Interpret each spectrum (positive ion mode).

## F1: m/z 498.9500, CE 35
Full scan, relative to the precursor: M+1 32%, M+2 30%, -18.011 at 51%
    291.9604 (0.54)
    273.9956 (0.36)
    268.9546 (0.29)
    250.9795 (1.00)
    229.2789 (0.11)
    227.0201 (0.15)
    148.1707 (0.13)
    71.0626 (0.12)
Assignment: Likely inorganic or metal-containing ion. Estimated probability 0.80. Retention time: 18.9 min.

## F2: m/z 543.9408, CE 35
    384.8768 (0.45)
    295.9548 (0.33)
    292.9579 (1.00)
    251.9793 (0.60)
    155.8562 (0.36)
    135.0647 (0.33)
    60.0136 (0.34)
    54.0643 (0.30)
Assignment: Likely inorganic or metal-containing ion. Estimated probability 0.65. Retention time: 18.5 min.

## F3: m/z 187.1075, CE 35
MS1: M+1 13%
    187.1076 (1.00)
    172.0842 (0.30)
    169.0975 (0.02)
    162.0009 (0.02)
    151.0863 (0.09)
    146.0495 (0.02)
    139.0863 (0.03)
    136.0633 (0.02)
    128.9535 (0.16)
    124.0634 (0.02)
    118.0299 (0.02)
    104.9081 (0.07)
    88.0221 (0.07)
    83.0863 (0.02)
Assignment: Best ion formula, uncertain: C8H15N2O3+. Estimated probability 0.83. Retention time: 18.3 min.
Candidates for C8H14N2O3 [M+H]+, with the chance of each: COC1=C(N)CC(O)(CO)CC1=N 30%; CN=C1CC(O)(CO)CC(N)=C1O (in silico) 5%; none of these 65%
Assigned peaks: 83.0863 = C6H11+; 139.0863 = C7H11N2O+ (loss of CH4O2); 151.0863 = C8H11N2O+ (loss of 2 H2O); 169.0975 = C8H13N2O2+ (loss of H2O); 187.1076 = precursor

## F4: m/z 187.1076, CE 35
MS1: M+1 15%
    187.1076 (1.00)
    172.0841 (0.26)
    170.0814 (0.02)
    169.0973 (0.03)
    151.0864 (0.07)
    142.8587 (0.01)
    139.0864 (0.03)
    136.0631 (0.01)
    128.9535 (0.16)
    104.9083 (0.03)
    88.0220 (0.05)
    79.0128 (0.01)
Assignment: Best ion formula, uncertain: C8H15N2O3+. Estimated probability 0.83. Retention time: 19.1 min.
Candidates for C8H14N2O3 [M+H]+, with the chance of each: COC1=C(N)CC(O)(CO)CC1=N 30%; CN=C1CC(O)(CO)CC(N)=C1O (in silico) 5%; none of these 65%
Assigned peaks: 139.0864 = C7H11N2O+ (loss of CH4O2); 151.0864 = C8H11N2O+ (loss of 2 H2O); 169.0973 = C8H13N2O2+ (loss of H2O); 170.0814 = C8H12NO3+ (loss of NH3); 187.1076 = precursor

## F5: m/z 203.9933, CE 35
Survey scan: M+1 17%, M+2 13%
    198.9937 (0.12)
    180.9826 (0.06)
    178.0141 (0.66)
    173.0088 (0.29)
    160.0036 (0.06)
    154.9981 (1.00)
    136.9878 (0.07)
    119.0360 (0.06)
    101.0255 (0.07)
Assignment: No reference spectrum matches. No confident formula. Retention time: 17.2 min.

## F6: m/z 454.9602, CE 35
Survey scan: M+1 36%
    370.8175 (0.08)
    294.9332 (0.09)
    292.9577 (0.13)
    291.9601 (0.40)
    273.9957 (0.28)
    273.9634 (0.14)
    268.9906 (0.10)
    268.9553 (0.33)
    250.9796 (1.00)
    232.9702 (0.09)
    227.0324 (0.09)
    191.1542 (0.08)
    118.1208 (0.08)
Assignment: Likely inorganic or metal-containing ion. Estimated probability 0.80. Retention time: 19.2 min.

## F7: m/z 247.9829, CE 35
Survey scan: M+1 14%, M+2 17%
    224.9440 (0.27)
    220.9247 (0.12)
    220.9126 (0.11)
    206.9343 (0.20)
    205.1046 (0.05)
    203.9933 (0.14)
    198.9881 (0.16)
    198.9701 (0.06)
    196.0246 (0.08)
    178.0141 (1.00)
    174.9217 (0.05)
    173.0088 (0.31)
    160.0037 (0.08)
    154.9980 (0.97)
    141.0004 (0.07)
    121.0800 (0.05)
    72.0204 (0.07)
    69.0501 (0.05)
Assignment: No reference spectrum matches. No confident formula. Precursor loses CO2 to 203.9933. Fragments with one fitting formula: 173.0088 C6H5O6+. Retention time: 17.1 min.

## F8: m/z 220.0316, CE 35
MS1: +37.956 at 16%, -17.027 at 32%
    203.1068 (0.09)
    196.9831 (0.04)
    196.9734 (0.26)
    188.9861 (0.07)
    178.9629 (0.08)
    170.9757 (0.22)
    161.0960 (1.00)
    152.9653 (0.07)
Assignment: Likely inorganic or metal-containing ion. Estimated probability 0.80. Retention time: 20.1 min.

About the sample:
Mass spectrometer: Q Exactive
Preparation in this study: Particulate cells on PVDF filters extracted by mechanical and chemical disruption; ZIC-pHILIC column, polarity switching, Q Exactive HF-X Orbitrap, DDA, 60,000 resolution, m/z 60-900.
Material: marine particulate matter on filter
Treatment: 13C7,15N-labelled homarine
Dose: 90 nM
Time: 0 hours
Setting: Puget Sound seawater, 8 m depth, summer
Method: HILIC positive mode DDA
Latitude and longitude as deposited: 48.15 N, 123.01 W
Title: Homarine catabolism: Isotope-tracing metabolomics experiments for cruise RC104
